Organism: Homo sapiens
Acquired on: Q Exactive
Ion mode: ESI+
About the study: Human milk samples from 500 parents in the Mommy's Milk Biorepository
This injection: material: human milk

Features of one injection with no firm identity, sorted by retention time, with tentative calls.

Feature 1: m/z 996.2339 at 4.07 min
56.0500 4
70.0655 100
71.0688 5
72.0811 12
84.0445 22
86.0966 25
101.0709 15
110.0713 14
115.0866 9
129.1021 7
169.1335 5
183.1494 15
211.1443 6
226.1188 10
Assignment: Low-mass fragments fit 129.1021 C6H13N2O+, 115.0866 C5H11N2O+, 110.0713 C5H8N3+, 101.0709 C4H9N2O+, 86.0966 C5H12N+, 84.0445 C4H6NO+, 72.0811 C4H10N+, 70.0655 C4H8N+.

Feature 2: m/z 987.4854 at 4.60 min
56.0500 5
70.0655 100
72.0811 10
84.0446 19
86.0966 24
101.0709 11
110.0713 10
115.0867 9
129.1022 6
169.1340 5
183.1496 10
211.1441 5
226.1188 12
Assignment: Low-mass fragments fit 129.1022 C6H13N2O+, 115.0867 C5H11N2O+, 110.0713 C5H8N3+, 101.0709 C4H9N2O+, 86.0966 C5H12N+, 84.0446 C4H6NO+, 72.0811 C4H10N+, 70.0655 C4H8N+.

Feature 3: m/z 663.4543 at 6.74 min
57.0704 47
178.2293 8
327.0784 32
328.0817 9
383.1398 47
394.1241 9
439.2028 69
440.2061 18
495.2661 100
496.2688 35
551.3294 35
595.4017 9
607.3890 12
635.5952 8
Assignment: Likely Tris(2,4-di-tert-butylphenyl)phosphate, CC(C)(C)c1ccc(OP(=O)(Oc2ccc(C(C)(C)C)cc2C(C)(C)C)Oc2ccc(C(C)(C)C)cc2C(C)(C)C)c(C(C)(C)C)c1 or a close isomer (C42H63O4P, [M+H]+). Class: Organic phosphoric acids and derivatives. Confidence 0.75.
Structure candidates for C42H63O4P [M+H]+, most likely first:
- Tris(2,4-di-tert-butylphenyl)phosphate, CC(C)(C)c1ccc(OP(=O)(Oc2ccc(C(C)(C)C)cc2C(C)(C)C)Oc2ccc(C(C)(C)C)cc2C(C)(C)C)c(C(C)(C)C)c1: 0.41
- something else: 0.59
Fragment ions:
- 57.0704 C4H9+
- 327.0784 C18H16O4P+
- 439.2028 C26H32O4P+
- 495.2661 C30H40O4P+
- 551.3294 C34H48O4P+

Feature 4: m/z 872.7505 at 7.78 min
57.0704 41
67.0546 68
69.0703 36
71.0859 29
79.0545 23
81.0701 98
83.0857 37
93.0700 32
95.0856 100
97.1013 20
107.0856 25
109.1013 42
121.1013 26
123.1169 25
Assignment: Low-mass fragments fit 123.1169 C9H15+, 121.1013 C9H13+, 109.1013 C8H13+, 107.0856 C8H11+, 97.1013 C7H13+, 95.0856 C7H11+, 93.0700 C7H9+, 83.0857 C6H11+, 81.0701 C6H9+, 79.0545 C6H7+, 71.0859 C5H11+, 69.0703 C5H9+, 67.0546 C5H7+.
